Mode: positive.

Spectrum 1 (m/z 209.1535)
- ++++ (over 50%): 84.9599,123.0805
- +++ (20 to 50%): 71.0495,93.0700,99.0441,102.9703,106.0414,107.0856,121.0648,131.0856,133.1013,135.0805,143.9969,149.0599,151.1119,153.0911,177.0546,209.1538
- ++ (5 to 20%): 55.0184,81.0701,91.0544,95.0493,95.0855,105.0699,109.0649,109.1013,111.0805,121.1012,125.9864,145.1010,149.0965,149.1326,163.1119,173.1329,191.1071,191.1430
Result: Likely formula C13H20O2 ([M+H]+, ion C13H21O2+). Confidence 0.79. RT = 228 s.
Peak formulas, by exact mass: 55.0184: C3H3O+ loss of C10H18O | 71.0495: C4H7O+ loss of C9H14O | 81.0701: C6H9+ loss of C7H12O2 | 91.0544: C7H7+ loss of C6H14O2 | 93.0700: C7H9+ loss of C6H12O2 | 95.0493: C6H7O+ loss of C7H14O | 95.0855: C7H11+ loss of C6H10O2 | 99.0441: C5H7O2+ loss of C8H14 | 105.0699: C8H9+ loss of C5H12O2 | 106.0414: C7H6O+• | 107.0856: C8H11+ loss of C5H10O2 | 109.0649: C7H9O+ loss of C6H12O | 109.1013: C8H13+ loss of C5H8O2 | 111.0805: C7H11O+ loss of C6H10O | 121.0648: C8H9O+ loss of C5H12O | 123.0805: C8H11O+ loss of C5H10O | 131.0856: C10H11+ loss of C3H10O2 | 135.0805: C9H11O+ loss of C4H10O | 145.1010: C11H13+ loss of C2H8O2 | 149.0965: C10H13O+ loss of C3H8O | 149.1326: C11H17+ loss of C2H4O2 | 151.1119: C10H15O+ loss of C3H6O | 153.0911: C9H13O2+ loss of C4H8 | 163.1119: C11H15O+ loss of C2H6O | 173.1329: C13H17+ loss of 2 H2O | 191.1430: C13H19O+ loss of H2O | 209.1538: C13H21O2+ (precursor)
Possible structures for C13H20O2 [M+H]+ (probability): CC(=O)C=CC12OC1(C)CCCC2(C)C 0.10 | CC(=O)C=CC1C(C)=CC(O)CC1(C)C 0.06 | none of these 0.84

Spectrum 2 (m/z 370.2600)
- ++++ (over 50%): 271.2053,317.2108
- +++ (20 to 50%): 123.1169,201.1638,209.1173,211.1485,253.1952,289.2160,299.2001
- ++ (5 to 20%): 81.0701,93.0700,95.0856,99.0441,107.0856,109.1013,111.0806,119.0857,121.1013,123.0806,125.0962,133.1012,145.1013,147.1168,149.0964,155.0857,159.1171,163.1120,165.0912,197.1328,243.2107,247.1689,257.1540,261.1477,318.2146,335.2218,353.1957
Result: Tentative composition C20H36NO5+. Confidence 0.59. RT = 233 s.
Peak formulas, by exact mass: 81.0701: C6H9+ | 93.0700: C7H9+ | 95.0856: C7H11+ | 99.0441: C5H7O2+ | 107.0856: C8H11+ | 109.1013: C8H13+ | 111.0806: C7H11O+ | 119.0857: C9H11+ | 123.0806: C8H11O+ | 123.1169: C9H15+ | 125.0962: C8H13O+ | 145.1013: C11H13+ | 147.1168: C11H15+ | 149.0964: C10H13O+ | 155.0857: C12H11+ | 159.1171: C12H15+ | 163.1120: C11H15O+ | 165.0912: C10H13O2+ | 197.1328: C15H17+ loss of C5H19NO5 | 201.1638: C15H21+ loss of C5H15NO5 | 209.1173: C12H17O3+ loss of C8H19NO2 | 243.2107: C18H27+ loss of C2H9NO5 | 253.1952: C19H25+ loss of CH11NO5 | 257.1540: C17H21O2+ loss of C3H15NO3 | 271.2053: C19H27O+ loss of CH9NO4 | 289.2160: C19H29O2+ loss of CH7NO3 | 299.2001: C20H27O2+ loss of H9NO3 | 317.2108: C20H29O3+ loss of 2 H2O + NH3 | 335.2218: C20H31O4+ loss of H2O + NH3

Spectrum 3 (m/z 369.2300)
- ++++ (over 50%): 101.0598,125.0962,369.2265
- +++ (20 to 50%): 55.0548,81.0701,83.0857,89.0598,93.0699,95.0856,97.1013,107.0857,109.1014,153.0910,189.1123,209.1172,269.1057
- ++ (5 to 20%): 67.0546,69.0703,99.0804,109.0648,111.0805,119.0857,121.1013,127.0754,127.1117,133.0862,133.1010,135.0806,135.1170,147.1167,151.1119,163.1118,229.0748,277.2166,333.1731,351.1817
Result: Low-mass fragments fit 151.1119 C10H15O+, 147.1167 C11H15+, 135.1170 C10H15+, 135.0806 C9H11O+, 119.0857 C9H11+, 109.1014 C8H13+, 107.0857 C8H11+, 97.1013 C7H13+, 95.0856 C7H11+, 93.0699 C7H9+, 89.0598 C4H9O2+, 83.0857 C6H11+, 81.0701 C6H9+, 69.0703 C5H9+, 67.0546 C5H7+, 55.0548 C4H7+. Possible markers: 89.0598 (polyethylene glycol unit). RT = 226 s

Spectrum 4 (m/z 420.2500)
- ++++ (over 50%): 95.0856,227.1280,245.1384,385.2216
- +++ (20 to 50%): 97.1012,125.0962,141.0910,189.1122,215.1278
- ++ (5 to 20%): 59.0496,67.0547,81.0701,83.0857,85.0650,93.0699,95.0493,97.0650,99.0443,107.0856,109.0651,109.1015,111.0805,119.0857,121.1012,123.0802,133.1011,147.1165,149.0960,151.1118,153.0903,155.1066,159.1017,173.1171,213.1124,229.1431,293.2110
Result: Low-mass fragments fit 147.1165 C11H15+, 119.0857 C9H11+, 109.1015 C8H13+, 109.0651 C7H9O+, 107.0856 C8H11+, 99.0443 C5H7O2+, 97.1012 C7H13+, 97.0650 C6H9O+, 95.0856 C7H11+, 95.0493 C6H7O+, 93.0699 C7H9+, 85.0650 C5H9O+, 83.0857 C6H11+, 81.0701 C6H9+, 67.0547 C5H7+, 59.0496 C3H7O+. RT = 234 s

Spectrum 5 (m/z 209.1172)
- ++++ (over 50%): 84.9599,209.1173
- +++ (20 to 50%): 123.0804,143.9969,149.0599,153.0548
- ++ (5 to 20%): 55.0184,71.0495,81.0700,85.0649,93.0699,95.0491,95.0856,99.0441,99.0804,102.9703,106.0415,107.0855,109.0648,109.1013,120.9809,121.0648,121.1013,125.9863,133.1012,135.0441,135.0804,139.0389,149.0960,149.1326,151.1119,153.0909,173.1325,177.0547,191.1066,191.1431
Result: The ion is C12H17O3+. Confidence 0.99. RT = 233 s.
Peak formulas, by exact mass: 55.0184: C3H3O+ loss of C9H14O2 | 71.0495: C4H7O+ loss of C8H10O2 | 81.0700: C6H9+ loss of C6H8O3 | 85.0649: C5H9O+ loss of C7H8O2 | 93.0699: C7H9+ loss of C5H8O3 | 95.0491: C6H7O+ loss of C6H10O2 | 95.0856: C7H11+ loss of C5H6O3 | 99.0441: C5H7O2+ loss of C7H10O | 99.0804: C6H11O+ loss of C6H6O2 | 107.0855: C8H11+ loss of C4H6O3 | 109.0648: C7H9O+ loss of C5H8O2 | 109.1013: C8H13+ loss of C4H4O3 | 121.0648: C8H9O+ loss of C4H8O2 | 123.0804: C8H11O+ loss of C4H6O2 | 135.0441: C8H7O2+ loss of C4H10O | 135.0804: C9H11O+ loss of C3H6O2 | 139.0389: C7H7O3+ loss of C5H10 | 149.0599: C9H9O2+ loss of C3H8O | 149.0960: C10H13O+ loss of C2H4O2 | 151.1119: C10H15O+ loss of C2H2O2 | 153.0548: C8H9O3+ loss of C4H8 | 153.0909: C9H13O2+ loss of C3H4O | 191.1066: C12H15O2+ loss of H2O | 209.1173: C12H17O3+ (precursor)

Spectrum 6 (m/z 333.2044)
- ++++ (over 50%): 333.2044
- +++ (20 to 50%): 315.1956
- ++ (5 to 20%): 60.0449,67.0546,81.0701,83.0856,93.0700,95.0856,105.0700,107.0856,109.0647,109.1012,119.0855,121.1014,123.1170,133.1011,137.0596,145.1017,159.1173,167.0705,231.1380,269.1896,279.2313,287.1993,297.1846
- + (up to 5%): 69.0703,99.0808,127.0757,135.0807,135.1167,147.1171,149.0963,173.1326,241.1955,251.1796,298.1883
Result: The ion is C20H29O4+. This scan alone may not settle the call. Confidence 0.97. RT = 236 s.
Peak formulas, by exact mass: 67.0546: C5H7+ | 69.0703: C5H9+ | 81.0701: C6H9+ | 83.0856: C6H11+ | 93.0700: C7H9+ | 95.0856: C7H11+ | 99.0808: C6H11O+ | 105.0700: C8H9+ | 107.0856: C8H11+ | 109.0647: C7H9O+ | 109.1012: C8H13+ | 119.0855: C9H11+ | 123.1170: C9H15+ | 127.0757: C7H11O2+ | 135.0807: C9H11O+ loss of C11H18O3 | 135.1167: C10H15+ loss of C10H14O4 | 137.0596: C8H9O2+ loss of C12H20O2 | 145.1017: C11H13+ loss of C9H16O4 | 147.1171: C11H15+ loss of C9H14O4 | 149.0963: C10H13O+ loss of C10H16O3 | 159.1173: C12H15+ loss of C8H14O4 | 167.0705: C9H11O3+ loss of C11H18O | 173.1326: C13H17+ loss of C7H12O4 | 231.1380: C15H19O2+ loss of C5H10O2 | 241.1955: C18H25+ loss of C2H4O4 | 251.1796: C19H23+ loss of CH6O4 | 269.1896: C19H25O+ loss of CH2O2 + H2O | 287.1993: C19H27O2+ loss of CH2O2 | 297.1846: C20H25O2+ loss of 2 H2O | 315.1956: C20H27O3+ loss of H2O | 333.2044: C20H29O4+ (precursor)

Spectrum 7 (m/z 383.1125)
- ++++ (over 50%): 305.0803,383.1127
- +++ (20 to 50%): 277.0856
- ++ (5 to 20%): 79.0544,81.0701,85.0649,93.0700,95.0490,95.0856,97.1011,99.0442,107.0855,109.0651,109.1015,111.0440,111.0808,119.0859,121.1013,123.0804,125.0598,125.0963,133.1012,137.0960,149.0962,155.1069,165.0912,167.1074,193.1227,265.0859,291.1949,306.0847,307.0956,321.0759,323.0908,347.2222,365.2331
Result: Tentative composition C21H19O7+. Confidence 0.78. RT = 234 s.
Peak formulas, by exact mass: 79.0544: C6H7+ | 81.0701: C6H9+ | 85.0649: C5H9O+ | 93.0700: C7H9+ | 95.0490: C6H7O+ | 95.0856: C7H11+ | 99.0442: C5H7O2+ | 107.0855: C8H11+ | 109.0651: C7H9O+ | 111.0440: C6H7O2+ | 111.0808: C7H11O+ | 119.0859: C9H11+ | 123.0804: C8H11O+ | 125.0598: C7H9O2+ | 137.0960: C9H13O+ | 149.0962: C10H13O+ | 165.0912: C10H13O2+ | 265.0859: C17H13O3+ loss of C4H6O4 | 277.0856: C18H13O3+ loss of C3H6O4 | 305.0803: C19H13O4+ loss of C2H6O3 | 307.0956: C19H15O4+ loss of C2H4O3 | 321.0759: C19H13O5+ loss of C2H6O2 | 323.0908: C19H15O5+ loss of C2H4O2 | 383.1127: C21H19O7+ (precursor)

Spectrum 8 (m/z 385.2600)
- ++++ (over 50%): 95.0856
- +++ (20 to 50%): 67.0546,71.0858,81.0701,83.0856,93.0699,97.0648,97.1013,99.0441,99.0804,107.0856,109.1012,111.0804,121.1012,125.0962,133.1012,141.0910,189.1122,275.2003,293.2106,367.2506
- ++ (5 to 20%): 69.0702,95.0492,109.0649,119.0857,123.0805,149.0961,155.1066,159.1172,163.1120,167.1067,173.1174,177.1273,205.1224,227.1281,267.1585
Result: Tentative composition C21H37O6+. Confidence 0.74. RT = 232 s.
Peak formulas, by exact mass: 67.0546: C5H7+ | 69.0702: C5H9+ | 71.0858: C5H11+ | 81.0701: C6H9+ | 83.0856: C6H11+ | 93.0699: C7H9+ | 95.0492: C6H7O+ | 95.0856: C7H11+ | 97.0648: C6H9O+ | 97.1013: C7H13+ | 99.0441: C5H7O2+ | 99.0804: C6H11O+ | 107.0856: C8H11+ | 109.0649: C7H9O+ | 109.1012: C8H13+ | 111.0804: C7H11O+ | 119.0857: C9H11+ | 123.0805: C8H11O+ | 125.0962: C8H13O+ | 141.0910: C8H13O2+ | 149.0961: C10H13O+ | 155.1066: C9H15O2+ | 159.1172: C12H15+ | 163.1120: C11H15O+ | 167.1067: C10H15O2+ | 173.1174: C9H17O3+ | 177.1273: C12H17O+ | 189.1122: C9H17O4+ loss of C12H20O2 | 205.1224: C13H17O2+ loss of C8H20O4 | 227.1281: C12H19O4+ loss of C9H18O2 | 267.1585: C15H23O4+ loss of C6H14O2 | 275.2003: C18H27O2+ loss of C3H10O4 | 293.2106: C18H29O3+ loss of C3H8O3

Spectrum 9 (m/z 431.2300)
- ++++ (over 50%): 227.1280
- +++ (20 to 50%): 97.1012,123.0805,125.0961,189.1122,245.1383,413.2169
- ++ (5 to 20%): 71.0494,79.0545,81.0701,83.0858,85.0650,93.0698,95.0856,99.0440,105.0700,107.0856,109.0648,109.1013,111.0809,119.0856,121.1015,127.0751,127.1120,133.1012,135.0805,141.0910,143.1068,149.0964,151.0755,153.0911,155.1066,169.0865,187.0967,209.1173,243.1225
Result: Tentative composition C21H35O9+. RT = 228 s.
Peak formulas, by exact mass: 71.0494: C4H7O+ | 79.0545: C6H7+ | 81.0701: C6H9+ | 83.0858: C6H11+ | 85.0650: C5H9O+ | 93.0698: C7H9+ | 95.0856: C7H11+ | 97.1012: C7H13+ | 99.0440: C5H7O2+ | 105.0700: C8H9+ | 107.0856: C8H11+ | 109.0648: C7H9O+ | 109.1013: C8H13+ | 111.0809: C7H11O+ | 119.0856: C9H11+ | 123.0805: C8H11O+ | 125.0961: C8H13O+ | 127.0751: C7H11O2+ | 127.1120: C8H15O+ | 135.0805: C9H11O+ | 141.0910: C8H13O2+ | 143.1068: C8H15O2+ | 149.0964: C10H13O+ | 151.0755: C9H11O2+ | 153.0911: C9H13O2+ | 155.1066: C9H15O2+ | 169.0865: C9H13O3+ | 187.0967: C9H15O4+ | 189.1122: C9H17O4+ | 209.1173: C12H17O3+ | 227.1280: C12H19O4+ | 243.1225: C12H19O5+ loss of C9H16O4 | 245.1383: C12H21O5+ loss of C9H14O4 | 413.2169: C21H33O8+ loss of H2O

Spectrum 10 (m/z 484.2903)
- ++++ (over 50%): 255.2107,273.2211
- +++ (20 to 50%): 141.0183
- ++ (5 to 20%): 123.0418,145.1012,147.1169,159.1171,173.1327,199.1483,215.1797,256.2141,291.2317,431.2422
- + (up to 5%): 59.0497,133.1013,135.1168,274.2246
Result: [M+NH4]+ of C25H38O8; probably Androsterone glucuronide, CC12CCC3C(CCC4CC(OC5OC(C(=O)O)C(O)C(O)C5O)CCC43C)C1CCC2=O or a near isomer. Class: Steroids and steroid derivatives. Confidence 0.75. RT = 235 s.
Peak formulas, by exact mass: 59.0497: C3H7O+ | 135.1168: C10H15+ | 141.0183: C6H5O4+ | 145.1012: C11H13+ | 147.1169: C11H15+ | 159.1171: C12H15+ | 173.1327: C13H17+ | 199.1483: C15H19+ | 215.1797: C16H23+ | 255.2107: C19H27+ | 273.2211: C19H29O+ | 291.2317: C19H31O2+ loss of C6H11NO6 | 431.2422: C25H35O6+ loss of 2 H2O + NH3
Possible structures for C25H38O8 [M+NH4]+ (probability): Androsterone glucuronide, CC12CCC3C(CCC4CC(OC5OC(C(=O)O)C(O)C(O)C5O)CCC43C)C1CCC2=O 0.75 | 5alpha-dihydrotestosterone 17-O-(beta-glucuronate), CC12CCC(=O)CC1CCC1C2CCC2(C)C(OC3OC(C(=O)O)C(O)C(O)C3O)CCC12 0.05 | none of these 0.20

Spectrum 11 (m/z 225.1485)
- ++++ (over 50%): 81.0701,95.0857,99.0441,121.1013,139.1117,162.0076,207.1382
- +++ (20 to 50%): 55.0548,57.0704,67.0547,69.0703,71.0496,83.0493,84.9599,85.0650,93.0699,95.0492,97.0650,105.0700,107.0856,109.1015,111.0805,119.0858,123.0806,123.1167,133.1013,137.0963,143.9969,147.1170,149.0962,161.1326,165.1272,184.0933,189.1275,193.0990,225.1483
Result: Likely formula C13H20O3 ([M+H]+, ion C13H21O3+). Confidence 0.77. RT = 235 s.
Peak formulas, by exact mass: 55.0548: C4H7+ loss of C9H14O3 | 57.0704: C4H9+ loss of C9H12O3 | 67.0547: C5H7+ loss of C8H14O3 | 69.0703: C5H9+ loss of C8H12O3 | 71.0496: C4H7O+ loss of C9H14O2 | 81.0701: C6H9+ loss of C7H12O3 | 83.0493: C5H7O+ loss of C8H14O2 | 85.0650: C5H9O+ loss of C8H12O2 | 93.0699: C7H9+ loss of C6H12O3 | 95.0492: C6H7O+ loss of C7H14O2 | 95.0857: C7H11+ loss of C6H10O3 | 97.0650: C6H9O+ loss of C7H12O2 | 99.0441: C5H7O2+ loss of C8H14O | 105.0700: C8H9+ loss of C5H12O3 | 107.0856: C8H11+ loss of C5H10O3 | 109.1015: C8H13+ loss of C5H8O3 | 111.0805: C7H11O+ loss of C6H10O2 | 119.0858: C9H11+ loss of C4H10O3 | 123.0806: C8H11O+ loss of C5H10O2 | 123.1167: C9H15+ loss of C4H6O3 | 137.0963: C9H13O+ loss of C4H8O2 | 139.1117: C9H15O+ loss of C4H6O2 | 147.1170: C11H15+ loss of C2H6O3 | 149.0962: C10H13O+ loss of C3H8O2 | 161.1326: C12H17+ loss of CH2O2 + H2O | 165.1272: C11H17O+ loss of C2H4O2 | 189.1275: C13H17O+ loss of 2 H2O | 207.1382: C13H19O2+ loss of H2O | 225.1483: C13H21O3+ (precursor)

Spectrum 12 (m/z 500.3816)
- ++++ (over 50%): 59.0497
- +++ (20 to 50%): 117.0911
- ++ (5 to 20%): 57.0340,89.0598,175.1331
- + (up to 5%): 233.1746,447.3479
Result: Tentatively PPG (8), CC(O)COC(C)COC(C)COC(C)COC(C)COC(C)COC(C)COC(C)CO (C24H50O9, [M+NH4]+). Confidence 0.58. RT = 230 s.
Peak formulas, by exact mass: 57.0340: C3H5O+ | 59.0497: C3H7O+ | 89.0598: C4H9O2+ | 117.0911: C6H13O2+ | 175.1331: C9H19O3+ | 233.1746: C12H25O4+
Possible structures for C24H50O9 [M+NH4]+ (probability): PPG (8), CC(O)COC(C)COC(C)COC(C)COC(C)COC(C)COC(C)COC(C)CO 0.58 | CC(O)COC(C)COC(C)COC(C)COCC(C)OCC(C)OCC(C)OCC(C)O 0.08 | none of these 0.34

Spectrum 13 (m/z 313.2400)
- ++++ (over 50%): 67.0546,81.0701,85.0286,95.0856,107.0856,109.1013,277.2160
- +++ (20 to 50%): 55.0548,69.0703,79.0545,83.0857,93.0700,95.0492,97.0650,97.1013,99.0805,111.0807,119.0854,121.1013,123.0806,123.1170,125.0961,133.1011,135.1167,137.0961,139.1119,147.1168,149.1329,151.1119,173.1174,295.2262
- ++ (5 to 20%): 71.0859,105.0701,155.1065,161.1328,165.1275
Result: Low-mass fragments fit 149.1329 C11H17+, 135.1167 C10H15+, 123.1170 C9H15+, 111.0807 C7H11O+, 109.1013 C8H13+, 107.0856 C8H11+, 105.0701 C8H9+, 97.1013 C7H13+, 97.0650 C6H9O+, 95.0856 C7H11+, 93.0700 C7H9+, 85.0286 C4H5O2+, 83.0857 C6H11+, 81.0701 C6H9+, 79.0545 C6H7+, 71.0859 C5H11+, 69.0703 C5H9+, 67.0546 C5H7+, 55.0548 C4H7+. RT = 229 s

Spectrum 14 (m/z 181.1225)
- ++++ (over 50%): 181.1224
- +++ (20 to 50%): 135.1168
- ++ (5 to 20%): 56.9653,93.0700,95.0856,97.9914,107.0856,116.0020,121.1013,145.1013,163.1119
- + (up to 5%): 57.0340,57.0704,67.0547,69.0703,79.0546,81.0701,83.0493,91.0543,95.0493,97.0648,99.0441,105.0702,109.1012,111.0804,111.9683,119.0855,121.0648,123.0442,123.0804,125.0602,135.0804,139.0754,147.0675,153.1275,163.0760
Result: Tentatively Dihydroactinidiolide, CC1(C)CCCC2(C)OC(=O)C=C12 (C11H16O2, [M+H]+). Confidence 0.53. RT = 231 s.
Peak formulas, by exact mass: 57.0340: C3H5O+ loss of C8H12O | 57.0704: C4H9+ loss of C7H8O2 | 67.0547: C5H7+ loss of C6H10O2 | 69.0703: C5H9+ loss of C6H8O2 | 79.0546: C6H7+ loss of C5H10O2 | 81.0701: C6H9+ loss of C5H8O2 | 83.0493: C5H7O+ loss of C6H10O | 91.0543: C7H7+ loss of C4H10O2 | 93.0700: C7H9+ loss of C4H8O2 | 95.0493: C6H7O+ loss of C5H10O | 95.0856: C7H11+ loss of C4H6O2 | 97.0648: C6H9O+ loss of C5H8O | 99.0441: C5H7O2+ loss of C6H10 | 105.0702: C8H9+ loss of C3H8O2 | 107.0856: C8H11+ loss of C3H6O2 | 109.1012: C8H13+ loss of C3H4O2 | 111.0804: C7H11O+ loss of C4H6O | 119.0855: C9H11+ loss of C2H6O2 | 121.0648: C8H9O+ loss of C3H8O | 123.0442: C7H7O2+ loss of C4H10 | 123.0804: C8H11O+ loss of C3H6O | 125.0602: C7H9O2+ loss of C4H8 | 135.0804: C9H11O+ loss of C2H6O | 135.1168: C10H15+ loss of CH2O2 | 139.0754: C8H11O2+ loss of C3H6 | 145.1013: C11H13+ loss of 2 H2O | 153.1275: C10H17O+ loss of CO | 163.1119: C11H15O+ loss of H2O | 181.1224: C11H17O2+ (precursor)
Possible structures for C11H16O2 [M+H]+ (probability): Dihydroactinidiolide, CC1(C)CCCC2(C)OC(=O)C=C12 0.53 | 6,6,8-trimethyl-2-oxabicyclo[3.3.1]non-7-en-3-one, CC1=CC(C)(C)C2CC(=O)OC1C2 0.03 | 5-(but-3-en-1-yl)-3-propylfuran-2(5H)-one, C=CCCC1C=C(CCC)C(=O)O1 0.03 | none of these 0.41

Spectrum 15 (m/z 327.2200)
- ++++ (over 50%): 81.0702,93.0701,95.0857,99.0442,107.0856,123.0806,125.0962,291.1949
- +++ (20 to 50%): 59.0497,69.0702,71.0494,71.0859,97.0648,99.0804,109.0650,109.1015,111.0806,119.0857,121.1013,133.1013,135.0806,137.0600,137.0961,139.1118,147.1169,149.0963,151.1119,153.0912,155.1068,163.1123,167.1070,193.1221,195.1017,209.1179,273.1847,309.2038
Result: Low-mass fragments fit 163.1123 C11H15O+, 151.1119 C10H15O+, 149.0963 C10H13O+, 147.1169 C11H15+, 135.0806 C9H11O+, 123.0806 C8H11O+, 119.0857 C9H11+, 111.0806 C7H11O+, 109.1015 C8H13+, 109.0650 C7H9O+, 107.0856 C8H11+, 99.0442 C5H7O2+, 95.0857 C7H11+, 93.0701 C7H9+, 81.0702 C6H9+, 71.0859 C5H11+, 71.0494 C4H7O+, 69.0702 C5H9+, 59.0497 C3H7O+. RT = 233 s

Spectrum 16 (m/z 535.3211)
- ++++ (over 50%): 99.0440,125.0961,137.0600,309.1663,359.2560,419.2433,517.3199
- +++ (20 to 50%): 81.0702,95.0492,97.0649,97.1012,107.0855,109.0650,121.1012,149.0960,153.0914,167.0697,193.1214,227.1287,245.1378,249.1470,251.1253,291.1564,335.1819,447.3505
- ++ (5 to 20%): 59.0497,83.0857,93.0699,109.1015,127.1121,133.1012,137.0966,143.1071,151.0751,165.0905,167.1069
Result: Low-mass fragments fit 143.1071 C8H15O2+, 137.0966 C9H13O+, 127.1121 C8H15O+, 109.1015 C8H13+, 109.0650 C7H9O+, 107.0855 C8H11+, 97.1012 C7H13+, 97.0649 C6H9O+, 93.0699 C7H9+, 83.0857 C6H11+, 81.0702 C6H9+, 59.0497 C3H7O+. Formula candidates: C25H47N2O10+ (90% of fragment height). RT = 228 s

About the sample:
Organism or sample type: Homo sapiens
Mass spectrometer: Q Exactive
Study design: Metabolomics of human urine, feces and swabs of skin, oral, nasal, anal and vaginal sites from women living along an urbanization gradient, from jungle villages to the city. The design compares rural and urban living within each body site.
Run details: material: vagina; extract: ethanol-water (9:1); method: C18 positive ESI, Q Exactive; clinical group: healthy
Project: Amerindians UrbanizationGradient
